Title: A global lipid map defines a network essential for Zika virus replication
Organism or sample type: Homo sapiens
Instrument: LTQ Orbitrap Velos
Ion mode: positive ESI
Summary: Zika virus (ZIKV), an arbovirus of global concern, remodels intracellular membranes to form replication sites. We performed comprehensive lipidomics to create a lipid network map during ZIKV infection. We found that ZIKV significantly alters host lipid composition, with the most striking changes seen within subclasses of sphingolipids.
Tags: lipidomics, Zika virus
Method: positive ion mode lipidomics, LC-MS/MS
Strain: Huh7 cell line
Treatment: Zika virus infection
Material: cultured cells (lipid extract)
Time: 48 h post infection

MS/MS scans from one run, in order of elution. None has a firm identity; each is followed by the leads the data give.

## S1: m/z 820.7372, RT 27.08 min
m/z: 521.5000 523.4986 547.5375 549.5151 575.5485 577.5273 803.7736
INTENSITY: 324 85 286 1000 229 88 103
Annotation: Best ion formula, uncertain: C51H98NO6+. A better scan would help confirm this.

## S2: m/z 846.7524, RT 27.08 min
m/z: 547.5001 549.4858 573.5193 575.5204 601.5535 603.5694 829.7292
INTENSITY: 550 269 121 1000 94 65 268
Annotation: The ion is C53H100NO6+. A better scan would help confirm this.

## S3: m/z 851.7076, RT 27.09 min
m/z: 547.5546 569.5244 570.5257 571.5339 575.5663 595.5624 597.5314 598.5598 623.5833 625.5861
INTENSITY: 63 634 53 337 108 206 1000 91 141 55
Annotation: The ion is C53H96NaO6+. A better scan would help confirm this.

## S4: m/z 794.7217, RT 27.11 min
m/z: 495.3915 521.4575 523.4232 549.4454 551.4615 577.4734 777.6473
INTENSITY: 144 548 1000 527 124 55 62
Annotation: Best ion formula, uncertain: C49H96NO6+. Class: Glycerolipids.
Peaks:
- 523.4232 C31H57NO5+•
- 521.4575 C33H61O4+
- 495.3915 C29H53NO5+•

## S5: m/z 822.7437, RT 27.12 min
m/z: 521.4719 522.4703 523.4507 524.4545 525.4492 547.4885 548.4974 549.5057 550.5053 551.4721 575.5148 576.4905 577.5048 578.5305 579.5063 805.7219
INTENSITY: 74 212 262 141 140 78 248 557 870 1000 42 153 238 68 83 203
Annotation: Best ion formula, uncertain: C51H98NO6+. What was isolated is the M+2 isotope of that ion.

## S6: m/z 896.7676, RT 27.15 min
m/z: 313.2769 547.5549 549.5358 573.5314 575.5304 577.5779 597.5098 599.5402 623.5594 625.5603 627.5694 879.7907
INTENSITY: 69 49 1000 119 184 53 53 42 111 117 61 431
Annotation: Best ion formula, uncertain: C57H102NO6+.

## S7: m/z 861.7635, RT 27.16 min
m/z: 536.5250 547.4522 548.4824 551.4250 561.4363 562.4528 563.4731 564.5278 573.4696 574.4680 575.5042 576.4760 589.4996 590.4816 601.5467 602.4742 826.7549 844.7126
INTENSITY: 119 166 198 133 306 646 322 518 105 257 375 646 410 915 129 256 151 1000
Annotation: Best ion formula, uncertain: C53H101N2O6+. This ion alone may not settle the call.

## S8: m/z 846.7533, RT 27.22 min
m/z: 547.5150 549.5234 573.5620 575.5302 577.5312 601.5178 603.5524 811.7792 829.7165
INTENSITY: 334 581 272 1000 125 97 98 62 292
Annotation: Best ion formula, uncertain: C53H100NO6+.

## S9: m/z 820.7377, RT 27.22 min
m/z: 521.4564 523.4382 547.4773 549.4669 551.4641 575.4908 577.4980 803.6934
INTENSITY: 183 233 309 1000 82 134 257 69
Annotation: The ion is C51H98NO6+. Much of the strong signal is not assigned to this ion.

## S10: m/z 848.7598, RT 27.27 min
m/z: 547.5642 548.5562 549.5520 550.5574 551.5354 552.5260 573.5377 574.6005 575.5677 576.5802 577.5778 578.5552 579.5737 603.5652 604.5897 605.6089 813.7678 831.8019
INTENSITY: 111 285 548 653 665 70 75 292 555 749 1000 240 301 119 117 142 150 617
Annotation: Best ion formula, uncertain: C53H100NO6+. What was isolated is the M+2 isotope of that ion.

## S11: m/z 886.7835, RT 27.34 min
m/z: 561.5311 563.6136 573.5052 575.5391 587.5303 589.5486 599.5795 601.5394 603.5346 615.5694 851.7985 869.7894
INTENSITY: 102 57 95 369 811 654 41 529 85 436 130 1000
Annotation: Best ion formula, uncertain: C56H104NO6+.

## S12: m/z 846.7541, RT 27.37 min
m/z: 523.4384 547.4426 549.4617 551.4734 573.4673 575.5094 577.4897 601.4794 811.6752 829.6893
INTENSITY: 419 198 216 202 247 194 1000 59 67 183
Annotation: The ion is C53H100NO6+. Much of the strong signal is not assigned to this ion.

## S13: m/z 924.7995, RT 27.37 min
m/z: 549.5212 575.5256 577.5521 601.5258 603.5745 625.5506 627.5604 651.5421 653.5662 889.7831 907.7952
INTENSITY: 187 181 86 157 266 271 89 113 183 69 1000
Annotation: Best ion formula, uncertain: C59H106NO6+. Class: Glycerolipids.
Peaks:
- 907.7952 C59H105NO5+•
- 651.5421 C39H73NO6+•
- 603.5745 C43H73N+•
- 575.5256 C34H71O6+

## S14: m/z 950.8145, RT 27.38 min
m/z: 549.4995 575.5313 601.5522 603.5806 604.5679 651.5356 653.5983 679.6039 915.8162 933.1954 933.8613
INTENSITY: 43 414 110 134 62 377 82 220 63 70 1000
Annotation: Best ion formula, uncertain: C61H108NO6+.

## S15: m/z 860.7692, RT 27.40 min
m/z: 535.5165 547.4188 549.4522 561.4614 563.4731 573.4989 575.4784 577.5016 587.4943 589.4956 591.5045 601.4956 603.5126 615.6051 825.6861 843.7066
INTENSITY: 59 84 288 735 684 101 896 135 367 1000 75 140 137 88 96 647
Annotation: The ion is C54H102NO6+. Much of the strong signal is not assigned to this ion.
